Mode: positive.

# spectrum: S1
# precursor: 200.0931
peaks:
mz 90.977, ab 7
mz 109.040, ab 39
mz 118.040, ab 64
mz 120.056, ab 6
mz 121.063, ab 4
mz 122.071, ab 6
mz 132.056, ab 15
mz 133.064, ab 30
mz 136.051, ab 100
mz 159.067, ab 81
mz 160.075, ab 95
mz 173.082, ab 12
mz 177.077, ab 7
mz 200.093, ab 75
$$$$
The ion is C10H10N5+. Retention time: 13.0 min.
Annotated peaks: m/z 200.093 precursor; m/z 173.082 C9H9N4+ (loss of HCN); m/z 160.075 C8H8N4+•; m/z 159.067 C8H7N4+ (loss of C2H3N); m/z 133.064 C7H7N3+•; m/z 132.056 C7H6N3+ (loss of C3H4N2); m/z 122.071 C6H8N3+ (loss of C4H2N2); m/z 120.056 C6H6N3+ (loss of C4H4N2); m/z 118.040 C6H4N3+ (loss of C4H6N2)

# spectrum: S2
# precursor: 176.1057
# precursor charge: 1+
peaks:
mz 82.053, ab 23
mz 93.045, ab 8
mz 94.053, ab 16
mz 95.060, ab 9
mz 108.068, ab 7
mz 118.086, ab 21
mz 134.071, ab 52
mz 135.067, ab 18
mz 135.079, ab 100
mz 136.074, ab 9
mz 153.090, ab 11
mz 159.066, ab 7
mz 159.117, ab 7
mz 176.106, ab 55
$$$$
Low-mass fragments fit 135.067 C6H7N4+, 134.071 C7H8N3+. Retention time: 13.1 min.

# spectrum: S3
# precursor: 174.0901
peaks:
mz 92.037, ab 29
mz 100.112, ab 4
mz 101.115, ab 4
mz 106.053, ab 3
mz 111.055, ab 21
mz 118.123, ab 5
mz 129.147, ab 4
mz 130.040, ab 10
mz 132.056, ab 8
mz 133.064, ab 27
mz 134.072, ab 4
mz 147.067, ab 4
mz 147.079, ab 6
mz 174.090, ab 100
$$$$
Losses from the precursor: HCN to 147.079. Low-mass fragments fit 134.072 C7H8N3+, 132.056 C7H6N3+, 130.040 C7H4N3+, 100.112 C6H14N+. Retention time: 13.1 min.

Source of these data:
Source given for the study: environmental samples
Acquired on: Q Exactive
Study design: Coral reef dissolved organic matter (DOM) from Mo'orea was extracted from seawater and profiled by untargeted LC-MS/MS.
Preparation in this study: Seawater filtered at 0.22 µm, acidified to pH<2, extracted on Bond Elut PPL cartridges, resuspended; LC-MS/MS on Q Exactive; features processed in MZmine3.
Setting: coral reef, Mo'orea
Material: seawater DOM (PPL extract)
Method: Q Exactive LC-MS/MS, PPL extract
Title: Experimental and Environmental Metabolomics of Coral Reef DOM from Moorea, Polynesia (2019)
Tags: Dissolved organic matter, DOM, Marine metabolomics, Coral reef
